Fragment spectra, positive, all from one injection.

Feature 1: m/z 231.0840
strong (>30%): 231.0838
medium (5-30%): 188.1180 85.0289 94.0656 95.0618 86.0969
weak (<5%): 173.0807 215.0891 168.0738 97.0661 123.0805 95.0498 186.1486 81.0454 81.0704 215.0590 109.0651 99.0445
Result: Small ions: 95.0498 C6H7O+, 94.0656 C6H8N+, 81.0704 C6H9+, 81.0454 C4H5N2+. No formula scored well. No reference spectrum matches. RT = 43 s

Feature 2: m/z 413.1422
strong (>30%): 413.1413 [precursor]
medium (5-30%): 251.0885 [C11H16NaO5+] 250.0809 [C11H15NaO5+•] 282.1440
weak (<5%): 246.1238 [C13H19NaO3+•] 185.0419 [C6H10NaO5+] 189.0532 [C9H10NaO3+] 261.1304 [C10H22NaO6+] 252.0925 136.0523 [C8H8O2+•] 148.0522 [C9H8O2+•] 199.0972 [C10H15O4+] 167.0725 239.0913 [C12H15O5+] 181.0509 239.0366 [C5H12NaO9+] 104.1081 383.1137
Result: [M+Na]+ of C17H26O10; a weak lead is COc1cc(CC(O)CO)cc(OC)c1OC1OC(CO)C(O)C(O)C1O or something close to it. RT = 44 s.
Chance of each structure for C17H26O10 [M+Na]+: 0.67 COc1cc(CC(O)CO)cc(OC)c1OC1OC(CO)C(O)C(O)C1O | 0.33 none of these

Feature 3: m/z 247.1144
strong (>30%): 215.0888 [C8H16NaO5+ (CH4O lost)] 247.1146 [precursor]
medium (5-30%): 216.0921
weak (<5%): 185.1167 155.1065 [C9H15O2+ (H5NaO4 lost)] 167.1066 162.0910 86.0968 188.1068 109.0650
Result: Tentative composition C9H20NaO6+. A better scan would help confirm this. RT = 44 s

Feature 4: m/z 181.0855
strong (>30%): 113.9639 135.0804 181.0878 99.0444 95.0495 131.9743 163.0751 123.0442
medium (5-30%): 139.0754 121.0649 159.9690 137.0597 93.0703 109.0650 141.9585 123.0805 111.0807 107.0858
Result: Losses from the precursor: H2O to 163.0751, C2H2O to 139.0754, CH2O2 to 135.0804, C2H4O2 to 121.0649. Small ions: 135.0804 C9H11O+, 123.0805 C8H11O+, 123.0442 C7H7O2+, 121.0649 C8H9O+, 111.0807 C7H11O+, 109.0650 C7H9O+, 107.0858 C8H11+, 99.0444 C5H7O2+, 95.0495 C6H7O+, 93.0703 C7H9+. No formula scored well. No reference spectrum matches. RT = 45 s

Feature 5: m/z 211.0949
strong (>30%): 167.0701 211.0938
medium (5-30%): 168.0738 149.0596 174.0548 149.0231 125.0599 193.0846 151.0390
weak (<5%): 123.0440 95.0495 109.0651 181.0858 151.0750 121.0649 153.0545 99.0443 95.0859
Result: Tentative composition C9H16NaO4+. A better scan would help confirm this. RT = 45 s

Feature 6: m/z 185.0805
strong (>30%): 98.0604 109.0651 [C7H9O+ (C2H4O3 lost)] 121.0649 [C8H9O+ (CH2O2 + H2O lost)] 166.0861 125.0598 [C7H9O2+ (C2H4O2 lost)] 97.0652 [C6H9O+ (C3H4O3 lost)] 81.0704 [C6H9+] 149.0617 139.0753 [C8H11O2+ (CH2O2 lost)] 141.0908 [C8H13O2+ (CO2 lost)] 113.0962 [C7H13O+ (C2O3 lost)] 85.0289 [C4H5O2+] 87.0445 [C4H7O2+ (C5H6O2 lost)] 95.0859 [C7H11+ (C2H2O4 lost)] 93.0703 [C7H9+ (C2H4O4 lost)] 141.0546 [C7H9O3+ (C2H4O lost)] 138.0913 167.0725
Result: Composition C9H13O4+; not identified further. RT = 46 s

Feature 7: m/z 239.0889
strong (>30%): 239.0885 [precursor] 89.0602 [C4H9O2+] 195.1226 133.0859
medium (5-30%): 221.0783 [C10H14NaO4+ (H2O lost)] 177.1122 150.0546 181.0477 [C7H10NaO4+ (C3H6O lost)] 151.0964 [C6H15O4+ (C4HNaO lost)] 95.0496 [C6H7O+]
weak (<5%): 107.0704 [C4H11O3+] 99.0443 [C5H7O2+] 163.0750 [C10H11O2+ (H5NaO3 lost)] 109.0651 [C7H9O+] 103.0394 [C4H7O3+] 81.0704 [C6H9+] 123.0806 [C8H11O+] 196.1249
Result: Likely formula C10H16O5 ([M+Na]+, ion C10H16NaO5+). A better scan would help confirm this. RT = 46 s

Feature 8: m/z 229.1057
strong (>30%): 167.0701 [C9H11O3+ (C2H6O2 lost)]
medium (5-30%): 229.1037 168.0737 86.0969 116.0707
weak (<5%): 169.0860 [C9H13O3+ (C2H4O2 lost)] 123.0804 151.0756 181.0854 97.0651 149.0600 99.0444 193.0855 212.0911 85.0654 95.0859 125.0599 109.0650
Result: Likely formula C11H16O5 ([M+H]+, ion C11H17O5+). RT = 46 s

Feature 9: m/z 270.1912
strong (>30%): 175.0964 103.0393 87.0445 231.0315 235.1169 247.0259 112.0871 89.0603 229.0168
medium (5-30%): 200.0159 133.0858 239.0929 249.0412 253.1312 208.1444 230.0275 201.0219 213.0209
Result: Tentative composition C11H28NO6+. A better scan would help confirm this. RT = 46 s

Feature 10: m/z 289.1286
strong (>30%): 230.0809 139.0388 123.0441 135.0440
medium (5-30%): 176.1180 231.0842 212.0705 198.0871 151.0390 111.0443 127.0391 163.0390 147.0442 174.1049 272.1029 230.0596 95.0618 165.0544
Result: Formula candidates: C14H17N4O3+ (score 0.70, explains 82%). If right, neutral C14H16N4O3, [M+H]+. Assuming C14H17N4O3+: peaks explained: 272.1029 C14H14N3O3+, 230.0809 C13H12NO3+, 212.0705 C13H10NO2+, 198.0871 C8H12N3O3+, 176.1180 C10H14N3+, 165.0544 C9H9O3+, 163.0390 C9H7O3+, 151.0390 C8H7O3+, 147.0442 C9H7O2+, 139.0388 C7H7O3+, 135.0440 C8H7O2+, 127.0391 C6H7O3+, 123.0441 C7H7O2+, 111.0443 C6H7O2+. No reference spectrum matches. RT = 48 s

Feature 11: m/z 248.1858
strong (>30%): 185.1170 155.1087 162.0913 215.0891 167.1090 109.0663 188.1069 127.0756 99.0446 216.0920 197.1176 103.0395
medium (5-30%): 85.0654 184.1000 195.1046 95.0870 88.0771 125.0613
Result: Tentative composition C12H26NO4+. RT = 49 s

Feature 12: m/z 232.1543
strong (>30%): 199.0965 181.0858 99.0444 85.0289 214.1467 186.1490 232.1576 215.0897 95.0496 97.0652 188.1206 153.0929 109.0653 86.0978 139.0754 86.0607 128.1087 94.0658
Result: Losses from the precursor: CH2O2 to 186.1490. Formula candidates: C11H22NO4+ (score 0.79, explains 45%). If right, neutral C11H21NO4, [M+H]+. Assuming C11H22NO4+: peaks explained: 186.1490 C10H20NO2+, 139.0754 C8H11O2+, 109.0653 C7H9O+, 99.0444 C5H7O2+, 97.0652 C6H9O+, 95.0496 C6H7O+, 94.0658 C6H8N+, 86.0607 C4H8NO+, 85.0289 C4H5O2+. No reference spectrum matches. RT = 49 s

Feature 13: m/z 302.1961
strong (>30%): 102.0917 [C5H12NO+] 302.1957 [precursor] 151.0389 [C8H7O3+]
medium (5-30%): 123.1169 [C9H15+] 123.0442 [C7H7O2+] 147.0439 [C9H7O2+] 139.0388 [C7H7O3+] 137.0597 [C8H9O2+] 165.0545 [C9H9O3+] 181.0494 193.0492 103.0950 81.0704 [C6H9+]
weak (<5%): 200.1280 [C10H18NO3+] 163.0391 [C9H7O3+] 84.0813 [C5H10N+ tetrahydropyridinium (piperidine type)] 128.1070 [C7H14NO+] 153.0546
Result: [M+H]+ of C15H27NO5, probably CC1(C)CC(OC(=O)CCC(=O)O)CC(C)(C)N1CCO. RT = 51 s.
Chance of each structure for C15H27NO5 [M+H]+: 0.70 CC1(C)CC(OC(=O)CCC(=O)O)CC(C)(C)N1CCO | 0.30 none of these

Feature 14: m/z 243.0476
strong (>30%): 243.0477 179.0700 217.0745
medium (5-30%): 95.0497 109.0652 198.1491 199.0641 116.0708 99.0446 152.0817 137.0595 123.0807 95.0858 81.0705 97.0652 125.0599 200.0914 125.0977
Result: Tentative composition C8H12NaO7+. Another ion of the same compound would help confirm this. RT = 53 s

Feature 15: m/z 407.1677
strong (>30%): 167.0701 [C9H11O3+] 89.0602 [C4H9O2+]
medium (5-30%): 133.0859 211.0963 [C11H15O4+] 124.9999 [C2H6O4P+] 229.1068 [C11H17O5+] 407.1648 [precursor] 287.1461 168.0733 169.0258 [C4H10O5P+] 193.0858 [C11H13O3+] 177.1119 [C8H17O4+]
weak (<5%): 283.1747 [C12H27O7+]
Result: Likely formula C14H31O11P ([M+H]+, ion C14H32O11P+). RT = 53 s.
Chance of each structure for C14H31O11P [M+H]+: 0.20 O=P(O)(O)OCCOCCOCCOCCOCCOCCOCCO (in silico) | 0.80 none of these

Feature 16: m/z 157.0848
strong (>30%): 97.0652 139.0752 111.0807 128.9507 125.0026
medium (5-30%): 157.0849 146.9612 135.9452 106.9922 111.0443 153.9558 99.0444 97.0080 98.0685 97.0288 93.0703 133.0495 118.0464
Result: Losses from the precursor: H2O to 139.0752. Small ions: 111.0807 C7H11O+, 111.0443 C6H7O2+, 99.0444 C5H7O2+, 97.0652 C6H9O+, 97.0288 C5H5O2+, 93.0703 C7H9+. No formula scored well. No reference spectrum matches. RT = 54 s

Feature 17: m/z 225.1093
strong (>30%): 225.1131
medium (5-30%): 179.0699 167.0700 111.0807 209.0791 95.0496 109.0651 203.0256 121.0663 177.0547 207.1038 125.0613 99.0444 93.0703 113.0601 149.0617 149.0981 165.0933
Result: Small ions: 113.0601 C6H9O2+, 111.0807 C7H11O+, 99.0444 C5H7O2+. No formula scored well. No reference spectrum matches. RT = 55 s

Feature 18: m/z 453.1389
strong (>30%): 139.0389 [C7H7O3+] 123.0442 [C7H7O2+]
medium (5-30%): 291.0859 [C15H15O6+] 165.0545 [C9H9O3+] 147.0439 [C9H7O2+] 140.0422 89.0602 [C4H9O2+] 207.0650 [C11H11O4+] 292.0890
weak (<5%): 151.0389 [C8H7O3+] 407.1673 133.0877 124.0476 453.1392 [precursor] 273.0752 163.0392 283.1750 166.0581
Result: [M+H]+ of C21H24O11; a weak lead is Catechin 7-O-glucopyranoside, OCC1OC(Oc2cc(O)c3c(c2)OC(c2ccc(O)c(O)c2)C(O)C3)C(O)C(O)C1O or something close to it. RT = 56 s.
Chance of each structure for C21H24O11 [M+H]+: 0.50 Catechin 7-O-glucopyranoside, OCC1OC(Oc2cc(O)c3c(c2)OC(c2ccc(O)c(O)c2)C(O)C3)C(O)C(O)C1O | 0.17 Catechin-5-O-glucoside, OCC1OC(Oc2cc(O)cc3c2CC(O)C(c2ccc(O)c(O)c2)O3)C(O)C(O)C1O | 0.07 Catechin 4'-O-glucopyranoside, OCC1OC(Oc2ccc(C3Oc4cc(O)cc(O)c4CC3O)cc2O)C(O)C(O)C1O | 0.05 Catechin 3'-glucoside, OCC1OC(Oc2cc(C3Oc4cc(O)cc(O)c4CC3O)ccc2O)C(O)C(O)C1O | 0.21 none of these

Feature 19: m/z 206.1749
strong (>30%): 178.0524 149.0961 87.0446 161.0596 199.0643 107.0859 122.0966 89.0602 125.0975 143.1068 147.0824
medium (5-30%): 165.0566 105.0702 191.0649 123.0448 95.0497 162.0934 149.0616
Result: Tentative composition C10H24NO3+. Some main peaks are unassigned, so the spectrum may be mixed. RT = 56 s

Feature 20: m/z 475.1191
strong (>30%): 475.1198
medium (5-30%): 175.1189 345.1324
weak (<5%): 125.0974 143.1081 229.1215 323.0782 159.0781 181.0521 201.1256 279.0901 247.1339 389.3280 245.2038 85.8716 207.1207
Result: Composition C21H24NaO11+; not identified further. Another ion of the same compound would help confirm this. RT = 56 s

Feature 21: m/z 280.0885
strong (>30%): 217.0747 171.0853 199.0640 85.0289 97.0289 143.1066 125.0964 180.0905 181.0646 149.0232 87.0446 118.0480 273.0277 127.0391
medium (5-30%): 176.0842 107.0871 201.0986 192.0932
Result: No formula scored well. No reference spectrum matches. RT = 58 s

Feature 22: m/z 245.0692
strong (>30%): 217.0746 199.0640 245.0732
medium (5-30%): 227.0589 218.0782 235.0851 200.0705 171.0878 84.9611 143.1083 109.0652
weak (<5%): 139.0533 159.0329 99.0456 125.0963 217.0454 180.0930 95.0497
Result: Likely metal adduct ion. RT = 58 s

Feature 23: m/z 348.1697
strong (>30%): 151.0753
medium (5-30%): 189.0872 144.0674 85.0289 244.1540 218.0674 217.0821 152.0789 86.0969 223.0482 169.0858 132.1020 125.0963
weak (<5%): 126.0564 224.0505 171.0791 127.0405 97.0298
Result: Small ions: 132.1020 C6H14NO2+, 125.0963 C8H13O+, 86.0969 C5H12N+, 85.0289 C4H5O2+. No formula scored well. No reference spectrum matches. RT = 58 s

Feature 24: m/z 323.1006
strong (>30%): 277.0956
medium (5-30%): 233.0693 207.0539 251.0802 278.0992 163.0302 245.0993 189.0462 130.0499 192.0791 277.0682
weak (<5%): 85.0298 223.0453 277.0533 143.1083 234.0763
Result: Likely metal adduct ion. RT = 58 s

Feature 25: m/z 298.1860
strong (>30%): 89.0602 [C4H9O2+] 133.0859 253.1278 [C10H21O7+ (C2H7N lost)] 103.0393 [C4H7O3+] 283.1747 207.1226 [C9H19O5+ (C3H9NO2 lost)]
medium (5-30%): 239.1485 [C10H23O6+ (C2H5NO lost)] 235.1174 [C10H19O6+ (C2H9NO lost)] 87.0445 [C4H7O2+] 131.0703 [C6H11O3+] 177.1120 [C8H17O4+] 121.0859 [C5H13O3+] 254.1317 147.0669 196.1332 [C11H18NO2+] 99.0455 151.0985 107.0718
Result: Tentative composition C12H28NO7+. RT = 59 s

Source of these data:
Listed for the study as a whole: Homo sapiens, environmental samples
Instrument: Orbitrap (Q-Exactive)
Study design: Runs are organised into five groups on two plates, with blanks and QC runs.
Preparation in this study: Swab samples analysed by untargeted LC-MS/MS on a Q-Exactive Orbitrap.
Material: swab
